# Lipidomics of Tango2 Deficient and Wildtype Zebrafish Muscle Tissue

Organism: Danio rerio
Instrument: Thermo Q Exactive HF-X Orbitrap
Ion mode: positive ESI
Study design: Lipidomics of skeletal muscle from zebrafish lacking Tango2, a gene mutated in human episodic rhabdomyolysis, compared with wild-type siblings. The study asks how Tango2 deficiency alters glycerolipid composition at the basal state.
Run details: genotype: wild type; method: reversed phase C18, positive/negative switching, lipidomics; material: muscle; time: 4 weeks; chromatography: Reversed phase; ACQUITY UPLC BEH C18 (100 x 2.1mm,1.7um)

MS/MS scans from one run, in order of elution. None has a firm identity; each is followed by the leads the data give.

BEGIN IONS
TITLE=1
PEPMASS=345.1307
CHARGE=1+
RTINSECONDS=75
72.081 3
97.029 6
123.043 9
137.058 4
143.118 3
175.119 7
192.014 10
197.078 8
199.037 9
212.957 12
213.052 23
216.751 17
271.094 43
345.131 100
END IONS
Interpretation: By mass alone: 97.029 C5H5O2+, 72.081 C4H10N+.

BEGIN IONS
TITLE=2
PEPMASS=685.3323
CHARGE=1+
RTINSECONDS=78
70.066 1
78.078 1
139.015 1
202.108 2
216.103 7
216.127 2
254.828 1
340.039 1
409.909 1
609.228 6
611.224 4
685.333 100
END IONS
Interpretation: By mass alone: 139.015 C5H3N2O3+, 70.066 C4H8N+.

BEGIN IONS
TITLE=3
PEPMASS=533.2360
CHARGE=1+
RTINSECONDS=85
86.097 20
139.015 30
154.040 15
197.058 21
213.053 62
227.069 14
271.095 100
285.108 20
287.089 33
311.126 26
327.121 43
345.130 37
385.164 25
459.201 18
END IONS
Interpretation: By mass alone: 86.097 C5H12N+.

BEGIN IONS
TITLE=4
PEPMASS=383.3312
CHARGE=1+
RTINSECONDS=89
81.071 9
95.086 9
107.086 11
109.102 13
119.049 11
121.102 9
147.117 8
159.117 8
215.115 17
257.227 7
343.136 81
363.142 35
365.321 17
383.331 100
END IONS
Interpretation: Best ion formula, uncertain: C27H43O+. The spectrum may be mixed.

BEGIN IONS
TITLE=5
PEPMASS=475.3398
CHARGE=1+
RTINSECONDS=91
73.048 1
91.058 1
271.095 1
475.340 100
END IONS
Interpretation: Best ion formula, uncertain: C27H48NaO5+. This ion alone may not settle the call.

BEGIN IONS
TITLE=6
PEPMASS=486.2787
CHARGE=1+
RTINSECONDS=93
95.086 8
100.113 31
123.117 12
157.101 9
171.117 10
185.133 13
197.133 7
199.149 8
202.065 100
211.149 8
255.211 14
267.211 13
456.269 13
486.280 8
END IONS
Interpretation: Precursor loses CH2O to 456.269. By mass alone: 171.117 C13H15+, 157.101 C12H13+, 123.117 C9H15+, 100.113 C6H14N+, 95.086 C7H11+.

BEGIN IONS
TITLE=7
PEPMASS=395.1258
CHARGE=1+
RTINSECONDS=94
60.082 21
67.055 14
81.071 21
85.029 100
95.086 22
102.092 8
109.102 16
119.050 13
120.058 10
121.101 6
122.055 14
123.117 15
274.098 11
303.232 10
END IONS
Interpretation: By mass alone: 123.117 C9H15+, 121.101 C9H13+, 109.102 C8H13+, 102.092 C5H12NO+, 95.086 C7H11+, 85.029 C4H5O2+, 81.071 C6H9+, 67.055 C5H7+, 60.082 C3H10N+.

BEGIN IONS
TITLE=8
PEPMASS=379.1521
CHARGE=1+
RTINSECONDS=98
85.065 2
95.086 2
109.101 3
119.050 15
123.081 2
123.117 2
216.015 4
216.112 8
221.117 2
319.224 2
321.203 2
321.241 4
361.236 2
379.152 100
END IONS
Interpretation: Best ion formula, uncertain: C21H24NaO5+. Confidence 0.53.
Peaks:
  85.065 C5H9O+
  95.086 C7H11+
  109.101 C8H13+
  119.050 C8H7O+
  123.081 C8H11O+
  123.117 C9H15+
  221.117 C11H18NaO3+ (C10H6O2 lost)
  379.152 precursor

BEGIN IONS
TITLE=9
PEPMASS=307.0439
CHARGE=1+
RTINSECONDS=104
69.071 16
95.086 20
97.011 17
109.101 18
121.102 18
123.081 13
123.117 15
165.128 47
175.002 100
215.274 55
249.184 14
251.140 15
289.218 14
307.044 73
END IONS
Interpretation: Precursor loses C5H8O4 to 175.002. By mass alone: 123.081 C8H11O+, 95.086 C7H11+, 69.071 C5H9+.

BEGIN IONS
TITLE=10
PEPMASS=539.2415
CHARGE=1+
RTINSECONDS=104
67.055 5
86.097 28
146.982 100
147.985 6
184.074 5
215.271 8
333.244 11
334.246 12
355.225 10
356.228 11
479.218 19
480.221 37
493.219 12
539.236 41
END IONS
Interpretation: By mass alone: 86.097 C5H12N+, 67.055 C5H7+. The spectrum may be mixed.

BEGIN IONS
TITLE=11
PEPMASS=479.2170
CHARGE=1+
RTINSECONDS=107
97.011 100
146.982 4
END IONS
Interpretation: Best ion formula, uncertain: C23H37NaO7P+. This ion alone may not settle the call. Much of the strong signal is not assigned to this ion. The spectrum may be mixed.

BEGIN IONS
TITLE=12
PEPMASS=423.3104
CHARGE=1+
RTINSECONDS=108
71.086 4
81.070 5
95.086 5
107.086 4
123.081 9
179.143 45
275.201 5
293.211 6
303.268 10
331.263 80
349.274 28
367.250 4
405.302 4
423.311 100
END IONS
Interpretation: C25H43O5+; most likely C25H42O5 as [M+H]+. No structure assigned. Confidence 0.82.
Candidates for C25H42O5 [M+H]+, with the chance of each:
  CCCCCc1oc(C=CCCCCCCCCC(=O)OCC(O)CO)c(C)c1C (in silico) 16%
  other 84%
Peaks:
  71.086 C5H11+
  81.070 C6H9+
  95.086 C7H11+
  107.086 C8H11+
  123.081 C8H11O+
  179.143 C12H19O+
  275.201 C18H27O2+ (C7H16O3 lost)
  303.268 C21H35O+ (C4H8O4 lost)
  349.274 C22H37O3+ (C3H6O2 lost)
  367.250 C21H35O5+ (C4H8 lost)
  405.302 C25H41O4+ (H2O lost)
  423.311 precursor

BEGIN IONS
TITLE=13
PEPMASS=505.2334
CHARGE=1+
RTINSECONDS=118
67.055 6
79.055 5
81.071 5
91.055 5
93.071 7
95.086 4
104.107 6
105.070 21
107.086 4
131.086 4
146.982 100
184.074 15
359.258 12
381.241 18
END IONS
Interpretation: Best ion formula, uncertain: C25H39NaO7P+. This ion alone may not settle the call. Confidence 0.72.
Peaks:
  67.055 C5H7+
  79.055 C6H7+
  81.071 C6H9+
  91.055 C7H7+
  93.071 C7H9+
  95.086 C7H11+
  105.070 C8H9+
  146.982 C2H5NaO4P+
  184.074 C9H12O4+•
  381.241 C23H34NaO3+ (C2H5O4P lost)

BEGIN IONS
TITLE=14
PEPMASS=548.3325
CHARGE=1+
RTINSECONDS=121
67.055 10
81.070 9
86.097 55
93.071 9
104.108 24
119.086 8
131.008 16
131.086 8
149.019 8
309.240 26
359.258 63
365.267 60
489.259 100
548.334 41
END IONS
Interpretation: Precursor loses C3H9N to 489.259. By mass alone: 131.086 C10H11+, 119.086 C9H11+, 104.108 C5H14NO+, 93.071 C7H9+, 86.097 C5H12N+, 81.070 C6H9+, 67.055 C5H7+.

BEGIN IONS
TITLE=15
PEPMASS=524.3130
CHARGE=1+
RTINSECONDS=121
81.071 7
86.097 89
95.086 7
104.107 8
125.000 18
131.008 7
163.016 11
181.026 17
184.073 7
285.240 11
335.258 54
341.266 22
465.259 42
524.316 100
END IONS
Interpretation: By mass alone: 104.107 C5H14NO+, 95.086 C7H11+, 86.097 C5H12N+, 81.071 C6H9+. The spectrum may be mixed.

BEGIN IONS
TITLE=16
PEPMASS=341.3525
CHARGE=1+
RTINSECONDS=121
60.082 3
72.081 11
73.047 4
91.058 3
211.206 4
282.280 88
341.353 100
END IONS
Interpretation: C21H45N2O+; most likely C21H45N2O as [M]+. No structure assigned. Confidence 0.84.
Candidates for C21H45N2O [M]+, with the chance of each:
  CCCCCCCCCCCCCC(=O)NCCCC[N+](C)(C)C (in silico) 18%
  other 82%
Peaks:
  72.081 C4H10N+
  211.206 C14H27O+ (C7H18N2 lost)
  282.280 C18H36NO+ (C3H9N lost)
  341.353 precursor

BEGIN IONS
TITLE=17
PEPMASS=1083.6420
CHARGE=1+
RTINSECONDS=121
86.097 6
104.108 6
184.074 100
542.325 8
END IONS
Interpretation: Best ion formula, uncertain: C56H97N2O14P2+. Confidence 0.77.
Peaks:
  86.097 C5H12N+
  104.108 C5H14NO+
  184.074 C5H15NO4P+

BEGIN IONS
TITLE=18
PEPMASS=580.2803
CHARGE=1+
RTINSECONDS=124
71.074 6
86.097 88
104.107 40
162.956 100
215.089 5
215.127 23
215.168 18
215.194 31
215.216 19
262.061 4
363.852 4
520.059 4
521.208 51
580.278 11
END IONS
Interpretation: Tentatively the lipid LPC 20:5 (C28H48NO7P, [M+K]+). Confidence 0.53.
Peaks:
  86.097 C5H12N+
  104.107 C5H14NO+
  162.956 C2H5KO4P+
  215.168 C15H21N+•
  521.208 C25H39KO7P+ (C3H9N lost)
  580.278 precursor

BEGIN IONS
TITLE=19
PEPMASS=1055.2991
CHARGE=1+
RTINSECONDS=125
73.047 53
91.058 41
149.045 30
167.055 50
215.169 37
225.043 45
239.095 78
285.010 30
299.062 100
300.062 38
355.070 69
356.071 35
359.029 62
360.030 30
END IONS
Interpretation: No annotation.

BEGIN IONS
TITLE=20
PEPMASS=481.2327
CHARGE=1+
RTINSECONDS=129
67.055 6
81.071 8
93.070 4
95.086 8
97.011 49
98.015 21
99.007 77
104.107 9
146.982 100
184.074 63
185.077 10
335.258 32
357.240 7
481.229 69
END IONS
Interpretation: By mass alone: 104.107 C5H14NO+, 95.086 C7H11+, 81.071 C6H9+, 67.055 C5H7+.

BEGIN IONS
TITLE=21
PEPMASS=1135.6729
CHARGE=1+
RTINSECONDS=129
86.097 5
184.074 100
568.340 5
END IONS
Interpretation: Best ion formula, uncertain: C60H101N2O14P2+. Confidence 0.69.
Peaks:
  86.097 C5H12N+
  184.074 C5H15NO4P+

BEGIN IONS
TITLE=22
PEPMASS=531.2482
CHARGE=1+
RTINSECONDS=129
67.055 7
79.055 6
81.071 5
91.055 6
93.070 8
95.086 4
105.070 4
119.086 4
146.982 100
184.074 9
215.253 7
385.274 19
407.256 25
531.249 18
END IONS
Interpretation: Best ion formula, uncertain: C27H41NaO7P+. This ion alone may not settle the call. Confidence 0.79.
Peaks:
  67.055 C5H7+
  79.055 C6H7+
  81.071 C6H9+
  91.055 C7H7+
  93.070 C7H9+
  95.086 C7H11+
  119.086 C9H11+
  146.982 C2H5NaO4P+
  531.249 precursor

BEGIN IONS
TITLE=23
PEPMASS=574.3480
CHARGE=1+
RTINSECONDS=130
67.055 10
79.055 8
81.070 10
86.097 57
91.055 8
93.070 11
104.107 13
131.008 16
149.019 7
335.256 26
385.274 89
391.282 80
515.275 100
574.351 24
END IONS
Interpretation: Tentatively the lipid LPC 19:1;O (C27H54NO8P, [M+Na]+). Confidence 0.53.
Peaks:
  67.055 C5H7+
  79.055 C6H7+
  81.070 C6H9+
  86.097 C5H12N+
  91.055 C7H7+
  93.070 C7H9+
  104.107 C5H14NO+
  391.282 C22H40NaO4+ (C5H14NO4P lost)
  515.275 C24H45NaO8P+ (C3H9N lost)
  574.351 precursor

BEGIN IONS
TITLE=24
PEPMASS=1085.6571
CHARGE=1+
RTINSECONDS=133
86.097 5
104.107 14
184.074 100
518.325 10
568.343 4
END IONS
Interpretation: By mass alone: 104.107 C5H14NO+, 86.097 C5H12N+.

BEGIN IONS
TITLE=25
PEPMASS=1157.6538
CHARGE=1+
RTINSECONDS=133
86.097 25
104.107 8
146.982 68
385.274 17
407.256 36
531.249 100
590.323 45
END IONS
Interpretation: Ion formula C60H100N2NaO14P2+; adduct and structure open. Much of the strong signal is not assigned to this ion.

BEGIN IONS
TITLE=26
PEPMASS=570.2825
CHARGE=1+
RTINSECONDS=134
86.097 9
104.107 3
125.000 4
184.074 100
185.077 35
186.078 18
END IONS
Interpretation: Tentatively the lipid LPS 22:6 (C28H44NO9P, [M+H]+). Confidence 0.52. The spectrum may be mixed.
Peaks:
  86.097 C5H12N+
  184.074 C5H15NO4P+

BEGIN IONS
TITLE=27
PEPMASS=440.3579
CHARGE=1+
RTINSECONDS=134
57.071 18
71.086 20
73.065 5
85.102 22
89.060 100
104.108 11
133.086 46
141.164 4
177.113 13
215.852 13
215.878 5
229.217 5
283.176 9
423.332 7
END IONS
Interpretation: Tentatively CCCCCCCCCCOCCOCCOCCOCCOCCOCCO or a related isomer (C22H46O7, [M+NH4]+). Class: Organooxygen compounds. Confidence 0.64.
Candidates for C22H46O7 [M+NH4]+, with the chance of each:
  CCCCCCCCCCOCCOCCOCCOCCOCCOCCO 64%
  CC(C)CCCCCCCOCCOCCOCCOCCOCCOCCO 6%
  other 30%
Peaks:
  57.071 C4H9+
  71.086 C5H11+
  73.065 C4H9O+
  85.102 C6H13+
  89.060 C4H9O2+
  133.086 C6H13O3+
  141.164 C10H21+
  177.113 C8H17O4+
  229.217 C14H29O2+
  283.176 C12H27O7+ (C10H23N lost)

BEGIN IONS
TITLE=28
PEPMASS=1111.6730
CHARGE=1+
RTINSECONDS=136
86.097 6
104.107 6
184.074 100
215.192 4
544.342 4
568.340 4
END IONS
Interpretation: Tentatively the lipid LPC 21:5 (C29H50NO7P, [2M+H]+). This ion alone may not settle the call. Confidence 0.73.
Peaks:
  86.097 C5H12N+
  104.107 C5H14NO+
  184.074 C5H15NO4P+

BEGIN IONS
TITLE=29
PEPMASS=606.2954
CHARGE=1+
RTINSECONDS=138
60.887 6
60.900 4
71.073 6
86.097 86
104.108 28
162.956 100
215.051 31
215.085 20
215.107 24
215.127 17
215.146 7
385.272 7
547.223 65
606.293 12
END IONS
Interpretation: Likely the lipid LPC 22:6 (C30H50NO7P, [M+K]+). This ion alone may not settle the call. Confidence 0.79.
Peaks:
  86.097 C5H12N+
  104.108 C5H14NO+
  162.956 C2H5KO4P+
  215.107 C14H15O2+
  547.223 C27H41KO7P+ (C3H9N lost)
  606.293 precursor
